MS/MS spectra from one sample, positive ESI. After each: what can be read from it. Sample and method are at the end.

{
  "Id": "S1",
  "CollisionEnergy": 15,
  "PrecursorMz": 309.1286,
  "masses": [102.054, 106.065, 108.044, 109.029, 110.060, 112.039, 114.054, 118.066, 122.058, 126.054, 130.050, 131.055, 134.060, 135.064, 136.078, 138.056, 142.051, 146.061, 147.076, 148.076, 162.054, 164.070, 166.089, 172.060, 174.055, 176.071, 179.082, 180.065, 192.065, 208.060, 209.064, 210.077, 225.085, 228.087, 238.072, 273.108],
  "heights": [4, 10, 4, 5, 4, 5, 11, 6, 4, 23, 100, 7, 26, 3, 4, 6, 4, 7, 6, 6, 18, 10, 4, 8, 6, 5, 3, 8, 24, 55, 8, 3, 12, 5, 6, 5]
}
Peaks explained: 208.060 C10H10NO4+, 192.065 C10H10NO3+, 134.060 C8H8NO+, 130.050 C5H8NO3+, 126.054 C6H8NO2+, 114.054 C5H8NO2+. Tentatively NC(=O)CCC(NCC(=O)C(O)C(O)C(O)CO)C(=O)O or a related isomer (C11H20N2O8, [M+H]+). Confidence 0.51. It comes off at 10.5 min.
Possible structures for C11H20N2O8 [M+H]+ (probability): NC(=O)CCC(NCC(=O)C(O)C(O)C(O)CO)C(=O)O, p=0.39 | something else, p=0.61

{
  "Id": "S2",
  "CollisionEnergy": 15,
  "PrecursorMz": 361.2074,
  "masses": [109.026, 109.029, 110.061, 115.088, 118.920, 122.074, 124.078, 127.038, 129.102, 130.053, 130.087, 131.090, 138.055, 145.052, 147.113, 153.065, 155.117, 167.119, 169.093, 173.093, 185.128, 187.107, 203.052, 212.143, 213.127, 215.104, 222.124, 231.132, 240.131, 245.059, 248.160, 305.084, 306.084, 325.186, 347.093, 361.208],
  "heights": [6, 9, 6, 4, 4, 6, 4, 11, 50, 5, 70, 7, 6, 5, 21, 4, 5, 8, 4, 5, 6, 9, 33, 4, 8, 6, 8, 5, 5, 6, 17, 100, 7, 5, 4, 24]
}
By mass alone: 147.113 C6H15N2O2+, 138.055 C7H8NO2+, 130.087 C6H12NO2+. Formula: undetermined. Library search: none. It comes off at 11.0 min.

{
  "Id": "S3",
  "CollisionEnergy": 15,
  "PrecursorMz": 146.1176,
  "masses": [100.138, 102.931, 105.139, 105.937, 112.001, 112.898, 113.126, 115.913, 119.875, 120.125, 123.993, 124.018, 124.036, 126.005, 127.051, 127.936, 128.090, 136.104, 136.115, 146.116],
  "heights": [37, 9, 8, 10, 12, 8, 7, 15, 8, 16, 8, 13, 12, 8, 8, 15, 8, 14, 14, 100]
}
Ion formula probably C7H16NO2+. A better scan would help confirm this. Some main peaks are unassigned, so the spectrum may be mixed. It comes off at 10.5 min.

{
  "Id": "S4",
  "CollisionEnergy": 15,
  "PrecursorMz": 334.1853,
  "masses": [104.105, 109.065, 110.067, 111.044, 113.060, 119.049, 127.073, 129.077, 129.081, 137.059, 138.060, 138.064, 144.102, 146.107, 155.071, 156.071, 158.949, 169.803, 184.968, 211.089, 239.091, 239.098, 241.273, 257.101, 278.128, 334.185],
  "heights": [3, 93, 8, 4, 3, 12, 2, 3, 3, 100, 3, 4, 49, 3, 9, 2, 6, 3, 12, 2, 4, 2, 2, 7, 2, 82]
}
Tentatively the lipid CAR 8:1;O3 (C15H27NO7, [M+H]+). Confidence 0.65. It comes off at 10.7 min.

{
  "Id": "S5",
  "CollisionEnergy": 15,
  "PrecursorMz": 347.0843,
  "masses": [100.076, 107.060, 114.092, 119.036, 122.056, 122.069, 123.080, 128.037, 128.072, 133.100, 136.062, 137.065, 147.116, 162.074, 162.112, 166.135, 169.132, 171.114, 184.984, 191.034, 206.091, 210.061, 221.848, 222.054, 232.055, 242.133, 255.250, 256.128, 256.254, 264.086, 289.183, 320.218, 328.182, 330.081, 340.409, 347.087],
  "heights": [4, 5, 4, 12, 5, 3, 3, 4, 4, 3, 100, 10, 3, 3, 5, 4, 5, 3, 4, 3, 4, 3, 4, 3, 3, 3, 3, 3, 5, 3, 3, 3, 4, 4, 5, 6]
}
Tentatively NCC1OC(n2cnc3c(N)ncnc32)C(O)C1OP(=O)(O)O or a related isomer (C10H15N6O6P, [M+H]+). A better scan would help confirm this. Confidence 0.51. It comes off at 10.5 min.
Possible structures for C10H15N6O6P [M+H]+ (probability): NCC1OC(n2cnc3c(N)ncnc32)C(O)C1OP(=O)(O)O, p=0.19 | something else, p=0.81

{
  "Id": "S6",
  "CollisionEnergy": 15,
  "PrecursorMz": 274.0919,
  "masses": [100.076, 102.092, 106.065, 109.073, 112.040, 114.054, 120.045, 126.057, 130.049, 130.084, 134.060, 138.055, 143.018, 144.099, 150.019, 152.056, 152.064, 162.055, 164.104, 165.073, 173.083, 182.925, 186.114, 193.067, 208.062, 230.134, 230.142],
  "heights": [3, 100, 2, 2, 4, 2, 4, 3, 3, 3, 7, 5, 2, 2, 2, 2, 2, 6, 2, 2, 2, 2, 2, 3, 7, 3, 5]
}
Ion C11H16NO7+, likely [M+H-H2O]+ of C11H17NO8; structure open. This ion alone may not settle the call. Confidence 0.77. It comes off at 11.0 min.

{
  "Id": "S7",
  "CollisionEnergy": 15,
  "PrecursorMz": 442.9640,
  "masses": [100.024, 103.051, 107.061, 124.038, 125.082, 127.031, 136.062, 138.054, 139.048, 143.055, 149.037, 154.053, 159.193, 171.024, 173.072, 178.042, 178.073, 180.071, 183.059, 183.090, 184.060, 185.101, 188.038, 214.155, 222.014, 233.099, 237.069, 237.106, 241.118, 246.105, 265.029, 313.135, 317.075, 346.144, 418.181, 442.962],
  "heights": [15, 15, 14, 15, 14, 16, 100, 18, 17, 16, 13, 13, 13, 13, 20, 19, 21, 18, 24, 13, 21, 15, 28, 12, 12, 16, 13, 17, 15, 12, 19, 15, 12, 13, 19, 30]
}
Ion formula probably C9H14KN2O12P2+. A better scan would help confirm this. It comes off at 11.0 min.

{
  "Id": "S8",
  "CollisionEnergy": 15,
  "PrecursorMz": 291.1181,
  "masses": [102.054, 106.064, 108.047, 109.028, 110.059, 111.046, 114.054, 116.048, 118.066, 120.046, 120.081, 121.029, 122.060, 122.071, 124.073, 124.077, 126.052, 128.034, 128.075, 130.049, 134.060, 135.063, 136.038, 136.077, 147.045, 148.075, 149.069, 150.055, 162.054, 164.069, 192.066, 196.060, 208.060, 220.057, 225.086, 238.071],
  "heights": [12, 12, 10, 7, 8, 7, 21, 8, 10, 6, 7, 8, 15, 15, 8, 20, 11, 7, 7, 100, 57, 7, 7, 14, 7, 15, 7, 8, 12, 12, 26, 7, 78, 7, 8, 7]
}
Ion formula probably C11H19N2O7+. This ion alone may not settle the call. Confidence 0.83. It comes off at 10.5 min.

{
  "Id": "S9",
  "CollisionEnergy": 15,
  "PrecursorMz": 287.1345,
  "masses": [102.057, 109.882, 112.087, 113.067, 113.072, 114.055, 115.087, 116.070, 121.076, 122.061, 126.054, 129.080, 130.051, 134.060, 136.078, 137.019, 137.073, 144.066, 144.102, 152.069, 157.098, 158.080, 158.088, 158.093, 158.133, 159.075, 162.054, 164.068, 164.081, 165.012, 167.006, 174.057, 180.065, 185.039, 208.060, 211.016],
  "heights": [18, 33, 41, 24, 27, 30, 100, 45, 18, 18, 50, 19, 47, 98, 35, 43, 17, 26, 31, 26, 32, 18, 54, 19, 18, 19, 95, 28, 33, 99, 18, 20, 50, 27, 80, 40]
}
Precursor loses C5H7NO3 to 158.093. By mass alone: 144.102 C7H14NO2+, 116.070 C5H10NO2+, 115.087 C5H11N2O+. Formula: undetermined. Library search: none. It comes off at 11.0 min.

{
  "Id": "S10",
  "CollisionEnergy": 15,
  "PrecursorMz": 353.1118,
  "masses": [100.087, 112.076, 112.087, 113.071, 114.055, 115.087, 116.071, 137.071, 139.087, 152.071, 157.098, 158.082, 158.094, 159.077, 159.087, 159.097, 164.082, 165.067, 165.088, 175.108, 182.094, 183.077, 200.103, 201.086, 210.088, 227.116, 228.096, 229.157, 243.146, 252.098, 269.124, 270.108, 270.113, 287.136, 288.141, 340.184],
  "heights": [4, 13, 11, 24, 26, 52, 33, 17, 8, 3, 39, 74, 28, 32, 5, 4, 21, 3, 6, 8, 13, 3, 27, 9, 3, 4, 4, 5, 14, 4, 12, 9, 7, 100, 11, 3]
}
By mass alone: 116.071 C5H10NO2+, 115.087 C5H11N2O+, 114.055 C5H8NO2+. Formula: undetermined. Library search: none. It comes off at 10.9 min.

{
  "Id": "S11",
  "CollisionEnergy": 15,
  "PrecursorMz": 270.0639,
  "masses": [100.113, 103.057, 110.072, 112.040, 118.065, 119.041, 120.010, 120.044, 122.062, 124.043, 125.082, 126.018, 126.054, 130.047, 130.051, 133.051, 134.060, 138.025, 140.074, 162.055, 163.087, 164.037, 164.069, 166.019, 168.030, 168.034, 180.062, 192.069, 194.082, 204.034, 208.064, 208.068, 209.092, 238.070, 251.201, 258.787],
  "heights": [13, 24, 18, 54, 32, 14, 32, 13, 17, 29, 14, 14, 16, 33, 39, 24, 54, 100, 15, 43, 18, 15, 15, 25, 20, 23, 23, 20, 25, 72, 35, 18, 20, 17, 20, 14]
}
Composition C8H16NO7S+; not identified further. A better scan would help confirm this. It comes off at 10.7 min.

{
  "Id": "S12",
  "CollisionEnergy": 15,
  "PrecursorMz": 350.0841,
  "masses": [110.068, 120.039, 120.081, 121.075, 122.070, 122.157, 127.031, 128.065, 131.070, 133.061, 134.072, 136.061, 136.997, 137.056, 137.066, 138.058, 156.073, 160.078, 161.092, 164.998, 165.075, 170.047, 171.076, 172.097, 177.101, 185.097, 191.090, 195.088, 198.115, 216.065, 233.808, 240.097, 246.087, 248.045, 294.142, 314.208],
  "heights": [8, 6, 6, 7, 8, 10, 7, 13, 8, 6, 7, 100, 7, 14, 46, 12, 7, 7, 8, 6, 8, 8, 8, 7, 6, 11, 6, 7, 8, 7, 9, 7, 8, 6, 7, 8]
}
By mass alone: 171.076 C7H11N2O3+, 161.092 C6H13N2O3+, 120.081 C8H10N+. Formula: undetermined. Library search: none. It comes off at 10.6 min.

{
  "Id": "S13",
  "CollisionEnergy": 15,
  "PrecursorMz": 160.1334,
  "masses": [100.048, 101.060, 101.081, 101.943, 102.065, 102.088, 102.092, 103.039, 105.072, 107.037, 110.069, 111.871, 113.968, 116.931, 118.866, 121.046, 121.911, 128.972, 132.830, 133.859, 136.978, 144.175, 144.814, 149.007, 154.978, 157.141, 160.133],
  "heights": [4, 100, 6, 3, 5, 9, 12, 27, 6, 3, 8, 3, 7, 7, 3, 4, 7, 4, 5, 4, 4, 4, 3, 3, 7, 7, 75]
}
Precursor loses C3H9N to 101.060. Ion formula probably C8H18NO2+. A better scan would help confirm this. Confidence 0.76. It comes off at 10.6 min.
Possible structures for C8H18NO2 [M]+ (probability): methacholine, CC(=O)OC(C)C[N+](C)(C)C, p=0.18 | something else, p=0.82

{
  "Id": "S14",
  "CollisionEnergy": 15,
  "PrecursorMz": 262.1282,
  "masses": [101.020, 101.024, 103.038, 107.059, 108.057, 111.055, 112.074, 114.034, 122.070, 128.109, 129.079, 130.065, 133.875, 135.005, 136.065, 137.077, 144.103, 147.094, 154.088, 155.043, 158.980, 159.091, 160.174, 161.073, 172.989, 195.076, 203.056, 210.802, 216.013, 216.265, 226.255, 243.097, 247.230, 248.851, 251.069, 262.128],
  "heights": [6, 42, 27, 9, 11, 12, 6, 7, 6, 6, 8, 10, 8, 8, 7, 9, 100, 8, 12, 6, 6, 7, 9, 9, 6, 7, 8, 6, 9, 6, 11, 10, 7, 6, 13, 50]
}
Ion formula probably C11H20NO6+. Confidence 0.59. It comes off at 10.7 min.

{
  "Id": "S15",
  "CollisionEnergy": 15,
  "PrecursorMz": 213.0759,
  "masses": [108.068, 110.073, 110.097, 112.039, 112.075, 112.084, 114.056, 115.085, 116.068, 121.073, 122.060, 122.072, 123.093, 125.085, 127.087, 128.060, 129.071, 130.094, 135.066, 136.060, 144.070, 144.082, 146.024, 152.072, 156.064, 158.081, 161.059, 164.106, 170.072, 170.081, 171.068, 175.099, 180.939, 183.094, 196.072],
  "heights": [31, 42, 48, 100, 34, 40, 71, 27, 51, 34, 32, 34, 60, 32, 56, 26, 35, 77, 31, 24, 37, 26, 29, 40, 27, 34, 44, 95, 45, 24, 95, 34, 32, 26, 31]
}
By mass alone: 129.071 C10H9+, 122.060 C7H8NO+. Formula: undetermined. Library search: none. It comes off at 10.6 min.

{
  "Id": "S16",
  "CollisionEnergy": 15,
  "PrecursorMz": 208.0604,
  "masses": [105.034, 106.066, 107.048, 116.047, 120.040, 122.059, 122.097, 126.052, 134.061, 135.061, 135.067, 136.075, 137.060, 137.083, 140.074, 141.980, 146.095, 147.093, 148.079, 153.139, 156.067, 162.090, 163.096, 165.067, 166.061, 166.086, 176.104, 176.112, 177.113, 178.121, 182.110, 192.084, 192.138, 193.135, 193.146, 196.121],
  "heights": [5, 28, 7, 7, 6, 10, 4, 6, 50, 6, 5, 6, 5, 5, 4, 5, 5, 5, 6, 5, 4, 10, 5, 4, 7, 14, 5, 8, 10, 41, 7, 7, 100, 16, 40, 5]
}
Precursor loses C2H2O3 to 134.061. Ion formula probably C10H10NO4+. A better scan would help confirm this. Some main peaks are unassigned, so the spectrum may be mixed. It comes off at 10.6 min.

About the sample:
Acquired on: Waters SYNAPT G2-S
